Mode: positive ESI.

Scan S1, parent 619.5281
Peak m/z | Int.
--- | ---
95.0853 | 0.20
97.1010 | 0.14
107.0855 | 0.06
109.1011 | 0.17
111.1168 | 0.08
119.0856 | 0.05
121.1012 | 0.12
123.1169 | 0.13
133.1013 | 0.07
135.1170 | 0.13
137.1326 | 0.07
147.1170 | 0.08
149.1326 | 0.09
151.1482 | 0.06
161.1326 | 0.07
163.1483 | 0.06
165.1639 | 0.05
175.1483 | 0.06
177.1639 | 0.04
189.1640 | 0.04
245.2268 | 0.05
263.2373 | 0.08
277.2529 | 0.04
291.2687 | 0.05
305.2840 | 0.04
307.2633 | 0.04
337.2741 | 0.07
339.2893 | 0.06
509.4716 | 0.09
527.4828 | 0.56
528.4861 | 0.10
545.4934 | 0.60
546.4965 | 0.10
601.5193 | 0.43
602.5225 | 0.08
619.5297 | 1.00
Ion C39H71O5+, likely [M+H]+ of C39H70O5; structure open. RT 22.3 min.
Fragment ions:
95.0853 C7H11+
97.1010 C7H13+
107.0855 C8H11+
109.1011 C8H13+
111.1168 C8H15+
119.0856 C9H11+
121.1012 C9H13+
123.1169 C9H15+
133.1013 C10H13+
135.1170 C10H15+
137.1326 C10H17+
147.1170 C11H15+
149.1326 C11H17+
151.1482 C11H19+
161.1326 C12H17+
163.1483 C12H19+
165.1639 C12H21+
175.1483 C13H19+
177.1639 C13H21+
189.1640 C14H21+
245.2268 C18H29+
263.2373 C18H31O+
277.2529 C19H33O+
291.2687 C20H35O+
305.2840 C21H37O+
307.2633 C20H35O2+
337.2741 C21H37O3+
339.2893 C21H39O3+
509.4716 C36H61O+ (C3H10O4 lost)
527.4828 C36H63O2+ (C3H8O3 lost)
545.4934 C36H65O3+ (C3H6O2 lost)
601.5193 C39H69O4+ (H2O lost)
619.5297 precursor

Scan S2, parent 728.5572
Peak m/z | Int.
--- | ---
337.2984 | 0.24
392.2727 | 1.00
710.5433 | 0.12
Ion formula probably C41H79NO7P+. Likely class: Glycerophospholipids. A better scan would help confirm this. RT 22.0 min.

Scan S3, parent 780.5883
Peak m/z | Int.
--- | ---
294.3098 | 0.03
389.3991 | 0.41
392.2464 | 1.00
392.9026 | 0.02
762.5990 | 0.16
Ion formula probably C45H83NO7P+. RT 22.6 min.
Fragment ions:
392.2464 C23H37O3P+•

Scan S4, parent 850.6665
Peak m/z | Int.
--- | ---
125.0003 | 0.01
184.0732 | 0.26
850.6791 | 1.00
Likely the lipid PC O-42:5 (C50H92NO7P, [M+H]+). RT 22.7 min.
Fragment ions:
184.0732 C5H15NO4P+

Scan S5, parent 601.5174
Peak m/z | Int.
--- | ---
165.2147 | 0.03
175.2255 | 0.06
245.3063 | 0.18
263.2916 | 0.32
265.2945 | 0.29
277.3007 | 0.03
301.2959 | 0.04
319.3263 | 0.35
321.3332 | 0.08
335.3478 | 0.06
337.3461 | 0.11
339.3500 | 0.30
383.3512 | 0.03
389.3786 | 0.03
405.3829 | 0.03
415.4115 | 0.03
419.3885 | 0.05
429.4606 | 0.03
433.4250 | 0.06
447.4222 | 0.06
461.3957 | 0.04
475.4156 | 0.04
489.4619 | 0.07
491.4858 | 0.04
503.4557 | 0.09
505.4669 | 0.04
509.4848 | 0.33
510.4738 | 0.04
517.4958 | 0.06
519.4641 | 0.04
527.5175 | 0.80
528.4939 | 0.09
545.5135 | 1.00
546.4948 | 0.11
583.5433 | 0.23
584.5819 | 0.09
Ion formula probably C39H69O4+. A better scan would help confirm this. Much of the strong signal is not assigned to this ion. RT 22.3 min.

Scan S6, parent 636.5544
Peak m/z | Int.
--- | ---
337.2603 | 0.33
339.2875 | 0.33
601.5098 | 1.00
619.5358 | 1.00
Ion formula C39H74NO5+; adduct and structure open. RT 22.4 min.

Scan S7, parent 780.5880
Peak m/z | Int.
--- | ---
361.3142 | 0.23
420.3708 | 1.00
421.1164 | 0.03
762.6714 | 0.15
Ion formula probably C45H83NO7P+. Likely class: Glycerophospholipids. A better scan would help confirm this. RT 22.9 min.

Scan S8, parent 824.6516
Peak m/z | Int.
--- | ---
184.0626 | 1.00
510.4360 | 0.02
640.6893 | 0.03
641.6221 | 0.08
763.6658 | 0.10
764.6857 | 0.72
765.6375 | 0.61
Ion formula probably C48H91NO7P+. A better scan would help confirm this. Much of the strong signal is not assigned to this ion. RT 22.5 min.

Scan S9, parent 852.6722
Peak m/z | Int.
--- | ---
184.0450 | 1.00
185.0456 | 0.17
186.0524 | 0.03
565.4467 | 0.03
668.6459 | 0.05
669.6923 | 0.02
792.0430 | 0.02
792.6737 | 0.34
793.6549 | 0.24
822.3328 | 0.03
Ion formula probably C50H93NO7P+. The selected precursor is its M+2 isotope peak. RT 22.8 min.

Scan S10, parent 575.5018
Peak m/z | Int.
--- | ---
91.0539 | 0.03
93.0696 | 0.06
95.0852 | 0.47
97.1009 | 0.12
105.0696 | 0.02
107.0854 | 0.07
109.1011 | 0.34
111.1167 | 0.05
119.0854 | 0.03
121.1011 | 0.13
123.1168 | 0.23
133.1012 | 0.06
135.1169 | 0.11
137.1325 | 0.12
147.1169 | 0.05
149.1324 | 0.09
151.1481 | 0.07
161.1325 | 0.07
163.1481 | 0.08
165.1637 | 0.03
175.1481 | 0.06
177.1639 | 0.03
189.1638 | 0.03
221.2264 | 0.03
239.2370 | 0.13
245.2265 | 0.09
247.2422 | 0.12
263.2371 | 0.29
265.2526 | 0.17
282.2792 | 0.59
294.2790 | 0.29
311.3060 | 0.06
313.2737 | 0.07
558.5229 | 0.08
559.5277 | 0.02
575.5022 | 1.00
Ion formula C37H67O4+; adduct and structure open. Likely class: Glycerolipids. RT 22.2 min.
Fragment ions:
91.0539 C7H7+
93.0696 C7H9+
95.0852 C7H11+
97.1009 C7H13+
105.0696 C8H9+
107.0854 C8H11+
109.1011 C8H13+
111.1167 C8H15+
119.0854 C9H11+
121.1011 C9H13+
123.1168 C9H15+
133.1012 C10H13+
135.1169 C10H15+
137.1325 C10H17+
147.1169 C11H15+
149.1324 C11H17+
151.1481 C11H19+
161.1325 C12H17+
163.1481 C12H19+
165.1637 C12H21+
175.1481 C13H19+
177.1639 C13H21+
189.1638 C14H21+
221.2264 C16H29+
239.2370 C16H31O+
245.2265 C18H29+
247.2422 C18H31+
263.2371 C18H31O+
265.2526 C18H33O+
313.2737 C19H37O3+
575.5022 precursor

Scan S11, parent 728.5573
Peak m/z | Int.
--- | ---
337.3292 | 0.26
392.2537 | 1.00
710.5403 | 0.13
Ion formula probably C41H79NO7P+. RT 21.9 min.

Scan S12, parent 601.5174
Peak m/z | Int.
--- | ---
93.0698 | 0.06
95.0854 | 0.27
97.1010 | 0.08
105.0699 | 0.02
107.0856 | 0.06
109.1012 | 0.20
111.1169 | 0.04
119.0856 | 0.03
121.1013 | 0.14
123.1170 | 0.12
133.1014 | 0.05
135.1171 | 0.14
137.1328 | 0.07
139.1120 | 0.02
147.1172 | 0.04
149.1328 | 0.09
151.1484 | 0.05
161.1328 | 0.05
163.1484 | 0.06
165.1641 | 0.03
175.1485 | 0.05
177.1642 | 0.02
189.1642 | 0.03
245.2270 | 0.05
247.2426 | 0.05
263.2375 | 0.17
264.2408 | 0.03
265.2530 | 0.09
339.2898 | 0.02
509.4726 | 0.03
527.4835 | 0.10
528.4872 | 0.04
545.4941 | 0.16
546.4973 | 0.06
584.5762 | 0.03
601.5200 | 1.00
Ion formula probably C39H69O4+. RT 22.3 min.
Fragment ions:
93.0698 C7H9+
95.0854 C7H11+
97.1010 C7H13+
105.0699 C8H9+
107.0856 C8H11+
109.1012 C8H13+
111.1169 C8H15+
119.0856 C9H11+
121.1013 C9H13+
123.1170 C9H15+
133.1014 C10H13+
135.1171 C10H15+
137.1328 C10H17+
139.1120 C9H15O+
147.1172 C11H15+
149.1328 C11H17+
151.1484 C11H19+
161.1328 C12H17+
163.1484 C12H19+
165.1641 C12H21+
175.1485 C13H19+
177.1642 C13H21+
189.1642 C14H21+
245.2270 C18H29+
247.2426 C18H31+
263.2375 C18H31O+
265.2530 C18H33O+
339.2898 C21H39O3+
509.4726 C36H61O+ (C3H8O3 lost)
527.4835 C36H63O2+ (C3H6O2 lost)
545.4941 C36H65O3+ (C3H4O lost)
601.5200 precursor

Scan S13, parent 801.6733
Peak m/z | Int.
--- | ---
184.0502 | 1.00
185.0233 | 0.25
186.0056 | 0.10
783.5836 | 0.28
A weak lead: SM 41:2;O2, C46H91N2O6P, [M+H]+. The selected precursor is its M+2 isotope peak. RT 22.4 min.

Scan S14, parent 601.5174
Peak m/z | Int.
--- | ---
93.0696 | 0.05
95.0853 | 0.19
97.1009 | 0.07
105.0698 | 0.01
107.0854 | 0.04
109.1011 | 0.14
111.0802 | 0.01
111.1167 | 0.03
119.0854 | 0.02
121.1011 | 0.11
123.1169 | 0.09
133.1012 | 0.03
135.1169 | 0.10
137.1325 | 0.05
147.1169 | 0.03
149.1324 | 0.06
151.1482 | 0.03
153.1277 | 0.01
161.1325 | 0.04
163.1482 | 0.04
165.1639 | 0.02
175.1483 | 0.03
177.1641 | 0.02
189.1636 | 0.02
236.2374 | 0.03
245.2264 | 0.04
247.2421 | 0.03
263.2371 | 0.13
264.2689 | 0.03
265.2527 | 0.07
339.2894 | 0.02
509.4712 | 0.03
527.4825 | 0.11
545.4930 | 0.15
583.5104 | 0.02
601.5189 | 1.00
Ion formula probably C39H69O4+. RT 22.4 min.
Fragment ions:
93.0696 C7H9+
95.0853 C7H11+
97.1009 C7H13+
105.0698 C8H9+
107.0854 C8H11+
109.1011 C8H13+
111.0802 C7H11O+
111.1167 C8H15+
119.0854 C9H11+
121.1011 C9H13+
123.1169 C9H15+
133.1012 C10H13+
135.1169 C10H15+
137.1325 C10H17+
147.1169 C11H15+
149.1324 C11H17+
151.1482 C11H19+
153.1277 C10H17O+
161.1325 C12H17+
163.1482 C12H19+
165.1639 C12H21+
175.1483 C13H19+
177.1641 C13H21+
189.1636 C14H21+
245.2264 C18H29+
247.2421 C18H31+
263.2371 C18H31O+
265.2527 C18H33O+
339.2894 C21H39O3+
509.4712 C36H61O+ (C3H8O3 lost)
527.4825 C36H63O2+ (C3H6O2 lost)
545.4930 C36H65O3+ (C3H4O lost)
583.5104 C39H67O3+ (H2O lost)
601.5189 precursor

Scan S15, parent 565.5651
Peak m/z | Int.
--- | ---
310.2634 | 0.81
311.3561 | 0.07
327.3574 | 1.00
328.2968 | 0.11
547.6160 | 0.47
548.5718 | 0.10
Ion formula C36H73N2O2+; adduct and structure open. A better scan would help confirm this. Much of the strong signal is not assigned to this ion. RT 22.6 min.

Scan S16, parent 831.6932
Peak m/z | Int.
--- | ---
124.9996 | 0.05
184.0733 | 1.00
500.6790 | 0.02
Ion C47H96N2O7P+, likely [M+H]+ of C47H95N2O7P; structure open. RT 22.3 min.
Fragment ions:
124.9996 C2H6O4P+
184.0733 C5H15NO4P+

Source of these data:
Organism: Homo sapiens
Study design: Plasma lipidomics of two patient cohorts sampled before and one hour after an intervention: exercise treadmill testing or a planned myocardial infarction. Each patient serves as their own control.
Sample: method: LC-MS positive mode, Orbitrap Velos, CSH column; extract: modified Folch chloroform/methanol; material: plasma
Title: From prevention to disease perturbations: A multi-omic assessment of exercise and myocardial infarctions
